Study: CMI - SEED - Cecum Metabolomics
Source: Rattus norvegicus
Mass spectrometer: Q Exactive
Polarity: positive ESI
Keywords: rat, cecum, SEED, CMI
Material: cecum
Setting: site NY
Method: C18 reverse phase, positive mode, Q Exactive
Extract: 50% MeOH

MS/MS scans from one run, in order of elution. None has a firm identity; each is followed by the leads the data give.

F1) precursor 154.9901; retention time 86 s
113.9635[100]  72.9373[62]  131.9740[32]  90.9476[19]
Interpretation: Likely inorganic or metal-containing ion.

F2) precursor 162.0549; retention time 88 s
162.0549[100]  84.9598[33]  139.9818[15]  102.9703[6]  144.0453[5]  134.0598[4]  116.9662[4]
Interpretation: Composition C9H8NO2+; not identified further. This scan alone may not settle the call.

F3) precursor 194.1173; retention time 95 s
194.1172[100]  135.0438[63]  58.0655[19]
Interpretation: [M]+ of C11H16NO2; best candidate, uncertain: (4-carboxyphenyl)methyl-trimethylazanium, C[N+](C)(C)Cc1ccc(C(=O)O)cc1.
Annotated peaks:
- 194.1172 precursor
- 135.0438 C8H7O2+ loss of C3H9N
- 58.0655 C3H8N+
Ranked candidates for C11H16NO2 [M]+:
- (4-carboxyphenyl)methyl-trimethylazanium, C[N+](C)(C)Cc1ccc(C(=O)O)cc1: 57%
- (3-carboxyphenyl)methyl-trimethylazanium, C[N+](C)(C)Cc1cccc(C(=O)O)c1: 6%
- not listed: 37%

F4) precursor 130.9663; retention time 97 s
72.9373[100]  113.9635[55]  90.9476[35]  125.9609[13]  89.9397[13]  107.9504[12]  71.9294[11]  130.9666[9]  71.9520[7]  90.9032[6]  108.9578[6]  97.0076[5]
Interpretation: Likely inorganic or metal-containing ion.

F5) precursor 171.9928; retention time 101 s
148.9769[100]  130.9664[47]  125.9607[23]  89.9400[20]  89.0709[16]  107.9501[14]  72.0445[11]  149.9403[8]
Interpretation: Likely inorganic or metal-containing ion.

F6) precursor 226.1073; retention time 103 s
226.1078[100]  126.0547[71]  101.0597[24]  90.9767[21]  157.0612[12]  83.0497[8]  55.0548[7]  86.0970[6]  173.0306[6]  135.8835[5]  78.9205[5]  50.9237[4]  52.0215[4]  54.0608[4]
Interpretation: Tentative composition C11H16NO4+.
Annotated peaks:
- 226.1078 precursor
- 126.0547 C6H8NO2+
- 101.0597 C5H9O2+
- 86.0970 C5H12N+
- 83.0497 C5H7O+
- 55.0548 C4H7+
Ranked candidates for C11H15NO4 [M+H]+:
- 5-(3-hydroxy-2-methyl-4-oxo-1-pyridinyl)pentanoic acid, Cc1c(O)c(=O)ccn1CCCCC(=O)O: 35%
- not listed: 65%

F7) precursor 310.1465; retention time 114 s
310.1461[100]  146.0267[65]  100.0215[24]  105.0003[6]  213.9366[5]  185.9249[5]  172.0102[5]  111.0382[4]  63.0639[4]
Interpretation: Tentative composition C16H24NO3S+. This scan alone may not settle the call.
Annotated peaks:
- 310.1461 precursor
- 146.0267 C5H8NO2S+
- 105.0003 C3H5O2S+
- 100.0215 C4H6NS+

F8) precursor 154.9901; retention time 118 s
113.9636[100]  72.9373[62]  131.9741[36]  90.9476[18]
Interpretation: Likely inorganic or metal-containing ion.

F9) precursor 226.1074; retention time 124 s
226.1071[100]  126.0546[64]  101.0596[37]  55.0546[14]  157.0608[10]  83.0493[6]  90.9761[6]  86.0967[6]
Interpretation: Tentative composition C11H16NO4+.
Annotated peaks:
- 226.1071 precursor
- 126.0546 C6H8NO2+
- 101.0596 C5H9O2+
- 86.0967 C5H12N+
- 83.0493 C5H7O+
- 55.0546 C4H7+
Ranked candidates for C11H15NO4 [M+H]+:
- 5-(3-hydroxy-2-methyl-4-oxo-1-pyridinyl)pentanoic acid, Cc1c(O)c(=O)ccn1CCCCC(=O)O: 35%
- not listed: 65%

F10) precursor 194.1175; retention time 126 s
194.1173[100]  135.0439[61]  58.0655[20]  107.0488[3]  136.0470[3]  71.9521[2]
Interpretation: [M]+ of C11H16NO2; best candidate, uncertain: (4-carboxyphenyl)methyl-trimethylazanium, C[N+](C)(C)Cc1ccc(C(=O)O)cc1.
Annotated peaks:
- 194.1173 precursor
- 135.0439 C8H7O2+ loss of C3H9N
- 107.0488 C7H7O+ loss of C4H9NO
- 58.0655 C3H8N+
Ranked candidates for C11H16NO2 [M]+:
- (4-carboxyphenyl)methyl-trimethylazanium, C[N+](C)(C)Cc1ccc(C(=O)O)cc1: 58%
- (3-carboxyphenyl)methyl-trimethylazanium, C[N+](C)(C)Cc1cccc(C(=O)O)c1: 6%
- not listed: 36%

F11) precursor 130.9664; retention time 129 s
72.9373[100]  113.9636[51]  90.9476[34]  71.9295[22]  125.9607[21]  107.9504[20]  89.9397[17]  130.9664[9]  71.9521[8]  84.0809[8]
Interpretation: Likely inorganic or metal-containing ion.

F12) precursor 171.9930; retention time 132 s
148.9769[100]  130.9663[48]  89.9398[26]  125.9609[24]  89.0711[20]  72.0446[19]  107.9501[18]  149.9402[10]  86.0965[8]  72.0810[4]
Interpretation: Likely inorganic or metal-containing ion.

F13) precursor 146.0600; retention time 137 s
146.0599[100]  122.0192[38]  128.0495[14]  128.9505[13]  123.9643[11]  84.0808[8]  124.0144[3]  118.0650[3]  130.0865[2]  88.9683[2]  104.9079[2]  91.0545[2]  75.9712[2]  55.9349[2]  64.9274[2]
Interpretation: Composition C9H8NO+; not identified further.

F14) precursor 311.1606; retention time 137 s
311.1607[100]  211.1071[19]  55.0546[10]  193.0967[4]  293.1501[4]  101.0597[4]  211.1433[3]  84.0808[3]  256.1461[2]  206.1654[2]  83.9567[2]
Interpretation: Tentative composition C15H23N2O5+.
Annotated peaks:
- 311.1607 precursor
- 293.1501 C15H21N2O4+ loss of H2O
- 211.1433 C11H19N2O2+
- 211.1071 C10H15N2O3+
- 206.1654 C14H22O+•
- 193.0967 C10H13N2O2+
- 101.0597 C5H9O2+
- 84.0808 C5H10N+
- 55.0546 C4H7+
Ranked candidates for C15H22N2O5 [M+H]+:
- 5-[[3-(4-carboxybutoxy)-2-pyridinyl]amino]pentanoic acid, O=C(O)CCCCNc1ncccc1OCCCCC(=O)O: 31%
- O=C(O)CCCCN(CCCCC(=O)O)c1ncccc1O (in silico): 3%
- not listed: 66%

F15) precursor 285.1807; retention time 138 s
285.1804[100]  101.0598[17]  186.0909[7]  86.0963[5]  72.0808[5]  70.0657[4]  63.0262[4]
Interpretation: Likely formula C14H24N2O4 ([M+H]+, ion C14H25N2O4+). This scan alone may not settle the call.
Annotated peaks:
- 285.1804 precursor
- 186.0909 C12H12NO+ loss of C2H13NO3
- 101.0598 C5H9O2+
- 86.0963 C5H12N+
- 72.0808 C4H10N+
- 70.0657 C4H8N+

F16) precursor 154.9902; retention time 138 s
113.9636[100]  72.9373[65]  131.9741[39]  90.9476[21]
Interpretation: Likely inorganic or metal-containing ion.

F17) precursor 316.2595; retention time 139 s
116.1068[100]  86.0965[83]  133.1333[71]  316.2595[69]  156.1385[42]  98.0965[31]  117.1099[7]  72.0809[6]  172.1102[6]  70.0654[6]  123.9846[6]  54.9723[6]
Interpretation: Formula candidates: C16H34N3O3+ (82% of fragment height). The first would be C16H33N3O3 as [M+H]+. If C16H34N3O3+: fragments: 156.1385 C9H18NO+, 133.1333 C6H17N2O+, 116.1068 C6H14NO+, 98.0965 C6H12N+, 86.0965 C5H12N+, 72.0809 C4H10N+, 70.0654 C4H8N+. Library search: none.

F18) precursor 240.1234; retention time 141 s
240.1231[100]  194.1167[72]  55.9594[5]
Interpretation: Likely formula C12H17NO4 ([M+H]+, ion C12H18NO4+). Class: Carboxylic acids and derivatives. This scan alone may not settle the call.
Annotated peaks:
- 240.1231 precursor
- 194.1167 C11H16NO2+ loss of CH2O2

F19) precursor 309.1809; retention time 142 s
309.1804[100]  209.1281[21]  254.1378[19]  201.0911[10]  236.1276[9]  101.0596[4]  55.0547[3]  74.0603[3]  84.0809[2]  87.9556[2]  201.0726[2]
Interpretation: Likely formula C16H24N2O4 ([M+H]+, ion C16H25N2O4+). This scan alone may not settle the call.
Annotated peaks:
- 309.1804 precursor
- 254.1378 C13H20NO4+ loss of C3H5N
- 236.1276 C13H18NO3+ loss of C3H7NO
- 209.1281 C11H17N2O2+
- 201.0911 C13H13O2+
- 101.0596 C5H9O2+
- 84.0809 C5H10N+
- 74.0603 C3H8NO+
- 55.0547 C4H7+
